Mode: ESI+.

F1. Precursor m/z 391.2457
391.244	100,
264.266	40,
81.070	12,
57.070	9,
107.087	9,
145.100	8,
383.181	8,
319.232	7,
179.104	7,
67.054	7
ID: Low-mass fragments fit 81.070 C6H9+, 67.054 C5H7+, 57.070 C4H9+.

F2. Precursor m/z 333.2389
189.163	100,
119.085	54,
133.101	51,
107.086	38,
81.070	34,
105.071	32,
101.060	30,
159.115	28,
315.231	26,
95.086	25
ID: Ion formula C21H33O3+; adduct and structure open. This scan alone may not settle the call. (p = 0.91).
Fragment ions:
  81.070 = C6H9+
  95.086 = C7H11+
  101.060 = C5H9O2+
  105.071 = C8H9+
  107.086 = C8H11+
  119.085 = C9H11+
  133.101 = C10H13+
  159.115 = C12H15+
  189.163 = C14H21+
  315.231 = C21H31O2+

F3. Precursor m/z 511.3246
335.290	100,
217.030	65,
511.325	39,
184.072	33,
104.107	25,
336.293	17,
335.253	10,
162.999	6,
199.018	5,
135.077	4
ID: Neutral losses: C6H8O6 to 335.290. Low-mass fragments fit 104.107 C5H14NO+. Often a marker: 104.107 (choline); isomers are possible.

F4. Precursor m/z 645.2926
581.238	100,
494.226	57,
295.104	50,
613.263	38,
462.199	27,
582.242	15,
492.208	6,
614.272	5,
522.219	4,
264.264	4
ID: Ion formula probably C35H41N4O8+. (p = 0.62).
Fragment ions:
  295.104 = C12H15N4O5+
  462.199 = C26H28N3O5+
  494.226 = C27H32N3O6+
  522.219 = C28H32N3O7+
  581.238 = C33H33N4O6+
  613.263 = C34H37N4O7+

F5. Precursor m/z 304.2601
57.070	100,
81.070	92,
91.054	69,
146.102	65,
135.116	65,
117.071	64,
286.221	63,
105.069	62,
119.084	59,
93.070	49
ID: Low-mass fragments fit 93.070 C7H9+, 91.054 C7H7+, 81.070 C6H9+, 57.070 C4H9+. Often a marker: 91.054 (benzyl or tropylium); isomers are possible.

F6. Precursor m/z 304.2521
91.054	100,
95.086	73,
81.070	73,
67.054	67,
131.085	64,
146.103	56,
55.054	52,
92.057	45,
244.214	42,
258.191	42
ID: Low-mass fragments fit 95.086 C7H11+, 91.054 C7H7+, 81.070 C6H9+, 67.054 C5H7+, 55.054 C4H7+. Often a marker: 91.054 (benzyl or tropylium); isomers are possible.

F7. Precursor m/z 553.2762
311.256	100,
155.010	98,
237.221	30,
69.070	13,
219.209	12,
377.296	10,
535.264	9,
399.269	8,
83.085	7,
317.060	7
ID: Tentatively the lipid LPI 16:1 (C25H47O12P, [M+H-H2O]+). (p = 0.57).
Fragment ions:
  69.070 = C5H9+
  83.085 = C6H11+
  155.010 = C3H8O5P+
  219.209 = C16H27+
  237.221 = C16H29O+
  311.256 = C19H35O3+
  317.060 = C9H18O10P+
  535.264 = C25H44O10P+

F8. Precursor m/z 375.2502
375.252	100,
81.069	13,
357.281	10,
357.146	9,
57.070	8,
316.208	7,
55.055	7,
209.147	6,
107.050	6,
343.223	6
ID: Neutral losses: CH4O to 343.223. Low-mass fragments fit 57.070 C4H9+, 55.055 C4H7+.

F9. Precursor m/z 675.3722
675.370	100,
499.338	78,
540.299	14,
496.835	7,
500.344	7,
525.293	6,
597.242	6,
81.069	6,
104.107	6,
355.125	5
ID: Neutral losses: C6H8O6 to 499.338. Low-mass fragments fit 104.107 C5H14NO+.

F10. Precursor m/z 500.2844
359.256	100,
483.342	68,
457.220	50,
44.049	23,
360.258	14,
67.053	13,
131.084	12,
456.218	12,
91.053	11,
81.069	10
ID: Low-mass fragments fit 44.049 C2H6N+.

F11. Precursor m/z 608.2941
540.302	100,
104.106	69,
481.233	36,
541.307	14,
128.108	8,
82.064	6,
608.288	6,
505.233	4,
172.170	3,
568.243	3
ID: Low-mass fragments fit 128.108 C7H14NO+, 104.106 C5H14NO+. Often a marker: 104.106 (choline); isomers are possible.

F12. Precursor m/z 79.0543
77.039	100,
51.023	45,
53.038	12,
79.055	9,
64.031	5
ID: Ion formula probably C6H7+.

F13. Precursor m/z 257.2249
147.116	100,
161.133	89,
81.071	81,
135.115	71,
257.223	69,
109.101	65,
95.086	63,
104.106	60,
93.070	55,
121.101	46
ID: Low-mass fragments fit 161.133 C12H17+, 147.116 C11H15+, 121.101 C9H13+, 109.101 C8H13+, 95.086 C7H11+, 93.070 C7H9+, 81.071 C6H9+.

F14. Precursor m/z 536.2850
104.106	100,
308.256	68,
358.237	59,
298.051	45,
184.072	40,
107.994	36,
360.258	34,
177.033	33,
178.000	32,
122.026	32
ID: Low-mass fragments fit 104.106 C5H14NO+. Often a marker: 104.106 (choline); isomers are possible.

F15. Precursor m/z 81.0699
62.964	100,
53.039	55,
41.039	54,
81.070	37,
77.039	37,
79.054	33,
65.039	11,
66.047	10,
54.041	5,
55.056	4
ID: Ion formula probably C6H9+.

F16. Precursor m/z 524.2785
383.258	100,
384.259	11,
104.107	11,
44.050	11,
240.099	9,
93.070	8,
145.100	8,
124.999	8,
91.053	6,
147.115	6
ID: Neutral losses: C2H8NO4P to 383.258. Low-mass fragments fit 104.107 C5H14NO+, 93.070 C7H9+, 44.050 C2H6N+. Ranked ion formulas (unconfirmed): C26H42N3O6S+ 0.11.

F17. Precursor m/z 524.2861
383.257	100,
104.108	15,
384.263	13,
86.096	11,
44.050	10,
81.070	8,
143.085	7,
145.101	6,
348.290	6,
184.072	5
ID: Low-mass fragments fit 145.101 C11H13+, 143.085 C11H11+, 86.096 C5H12N+, 81.070 C6H9+, 44.050 C2H6N+. Ranked ion formulas (unconfirmed): C27H42NO9+ 0.34.

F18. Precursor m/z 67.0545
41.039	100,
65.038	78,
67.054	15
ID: Ion formula C5H7+; adduct and structure open. (p = 0.99).
Fragment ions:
  41.039 = C3H5+
  67.054 = precursor

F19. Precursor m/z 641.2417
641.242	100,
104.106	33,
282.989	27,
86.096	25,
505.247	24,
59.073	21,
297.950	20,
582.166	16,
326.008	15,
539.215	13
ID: Neutral losses: C3H9N to 582.166. Low-mass fragments fit 104.106 C5H14NO+, 86.096 C5H12N+. Often a marker: 104.106 (choline); isomers are possible. Ranked ion formulas (unconfirmed): C31H37N4O11+ 0.08.

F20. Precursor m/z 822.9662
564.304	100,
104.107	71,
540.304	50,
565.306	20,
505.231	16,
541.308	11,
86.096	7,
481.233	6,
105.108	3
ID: Low-mass fragments fit 104.107 C5H14NO+, 86.096 C5H12N+. Often a marker: 104.107 (choline); isomers are possible.

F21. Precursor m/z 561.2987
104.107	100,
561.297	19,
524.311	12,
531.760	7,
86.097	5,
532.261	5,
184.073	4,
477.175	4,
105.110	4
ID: Low-mass fragments fit 104.107 C5H14NO+, 86.097 C5H12N+. Often a marker: 104.107 (choline); isomers are possible.

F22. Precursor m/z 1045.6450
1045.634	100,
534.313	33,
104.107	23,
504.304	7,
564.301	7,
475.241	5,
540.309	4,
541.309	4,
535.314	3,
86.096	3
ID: Low-mass fragments fit 104.107 C5H14NO+, 86.096 C5H12N+. Often a marker: 104.107 (choline); isomers are possible.

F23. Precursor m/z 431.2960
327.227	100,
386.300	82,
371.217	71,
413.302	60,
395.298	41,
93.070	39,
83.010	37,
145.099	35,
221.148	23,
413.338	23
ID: Low-mass fragments fit 93.070 C7H9+.

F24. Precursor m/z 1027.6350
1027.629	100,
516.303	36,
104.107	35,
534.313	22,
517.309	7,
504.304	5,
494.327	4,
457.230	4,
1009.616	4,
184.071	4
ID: Low-mass fragments fit 104.107 C5H14NO+. Often a marker: 104.107 (choline); isomers are possible.

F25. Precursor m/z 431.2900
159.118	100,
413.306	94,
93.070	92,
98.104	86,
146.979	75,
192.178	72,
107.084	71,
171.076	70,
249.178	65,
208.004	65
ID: Low-mass fragments fit 93.070 C7H9+.

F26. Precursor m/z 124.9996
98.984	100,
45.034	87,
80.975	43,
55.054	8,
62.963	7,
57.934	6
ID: Ion C2H6O4P+, likely [M+H]+ of C2H5O4P; structure open. (p = 0.74).
Chance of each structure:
  39% O=P1(O)OCCO1 as [M+H]+
  8% 2-Hydroxyethyl phosphate, O=P(O)(O)OCCO as [M+H-H2O]+
  53% not listed
Fragment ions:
  45.034 = C2H5O+
  80.975 = H2O3P+
  98.984 = H4O4P+

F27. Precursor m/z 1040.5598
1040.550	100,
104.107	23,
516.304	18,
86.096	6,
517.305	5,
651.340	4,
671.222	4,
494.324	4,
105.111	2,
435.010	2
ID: Low-mass fragments fit 104.107 C5H14NO+, 86.096 C5H12N+. Often a marker: 104.107 (choline), 86.096 (leucine or isoleucine immonium); isomers are possible.

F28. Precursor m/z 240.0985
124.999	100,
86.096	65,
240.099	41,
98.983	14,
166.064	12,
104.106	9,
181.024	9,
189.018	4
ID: Ion formula C8H19NO5P+; adduct and structure open. Likely class: Organic phosphoric acids and derivatives. (p = 1.00).
Chance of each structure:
  30% Glycero-3-phosphocholine, C[N+](C)(C)CCOP(=O)([O-])OCC(O)CO as [M+H-H2O]+
  21% C[N+](C)(C)CCOP(=O)(O)OCCC=O as [M]+
  6% C[N+](C)(C)CCOP(=O)([O-])OCC1CO1 as [M+H]+
  6% 2-oxopropyl 2-(trimethylazaniumyl)ethyl phosphate, CC(=O)COP(=O)([O-])OCC[N+](C)(C)C as [M]+
  37% not listed
Fragment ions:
  86.096 = C5H12N+
  98.983 = H4O4P+
  104.106 = C5H14NO+
  124.999 = C2H6O4P+
  166.064 = C5H13NO3P+
  240.099 = precursor

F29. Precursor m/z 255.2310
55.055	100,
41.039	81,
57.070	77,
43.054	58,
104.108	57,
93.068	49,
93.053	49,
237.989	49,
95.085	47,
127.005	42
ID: Ion formula C16H31O2+; adduct and structure open. Much of the strong signal is not assigned to this ion.

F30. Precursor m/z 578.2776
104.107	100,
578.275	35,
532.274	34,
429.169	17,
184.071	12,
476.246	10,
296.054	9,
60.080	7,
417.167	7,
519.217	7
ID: Neutral losses: CH2O2 to 532.274. Low-mass fragments fit 104.107 C5H14NO+, 60.080 C3H10N+. Often a marker: 104.107 (choline); isomers are possible.

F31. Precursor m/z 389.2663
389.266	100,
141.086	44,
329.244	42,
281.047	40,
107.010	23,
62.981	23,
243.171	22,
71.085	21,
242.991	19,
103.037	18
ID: Neutral losses: C2H4O2 to 329.244. Low-mass fragments fit 71.085 C5H11+.

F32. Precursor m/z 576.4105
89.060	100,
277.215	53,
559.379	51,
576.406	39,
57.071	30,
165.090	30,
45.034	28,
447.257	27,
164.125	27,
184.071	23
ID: Ion formula probably C30H58NO9+. (p = 0.57).
Chance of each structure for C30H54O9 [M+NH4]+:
  9% CCCCCCCCc1ccc(OCCOCCOCCOCCOCCOCCOCCOCCO)cc1
  5% Anapoe-X-114, CC(C)(C)CC(C)(C)c1ccc(OCCOCCOCCOCCOCCOCCOCCOCCO)cc1
  3% CCCCCCCCc1ccccc1OCCOCCOCCOCCOCCOCCOCCOCCO
  83% not listed
Fragment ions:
  45.034 = C2H5O+
  57.071 = C4H9+
  89.060 = C4H9O2+
  165.090 = C10H13O2+
  277.215 = C18H29O2+
  447.257 = C22H39O9+
  559.379 = C30H55O9+
  576.406 = precursor

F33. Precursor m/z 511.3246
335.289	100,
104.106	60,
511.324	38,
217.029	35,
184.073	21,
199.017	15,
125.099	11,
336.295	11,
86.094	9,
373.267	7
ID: Ion formula probably C26H48NaO8+.

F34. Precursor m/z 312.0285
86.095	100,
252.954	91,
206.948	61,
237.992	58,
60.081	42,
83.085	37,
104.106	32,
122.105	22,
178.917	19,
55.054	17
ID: Neutral losses: C3H9N to 252.954. Low-mass fragments fit 104.106 C5H14NO+, 86.095 C5H12N+, 83.085 C6H11+, 60.081 C3H10N+, 55.054 C4H7+. Often a marker: 104.106 (choline), 86.095 (leucine or isoleucine immonium); isomers are possible.

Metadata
Species: Homo sapiens
Mass spectrometer: 6545 Q-TOF LC/MS
Dataset: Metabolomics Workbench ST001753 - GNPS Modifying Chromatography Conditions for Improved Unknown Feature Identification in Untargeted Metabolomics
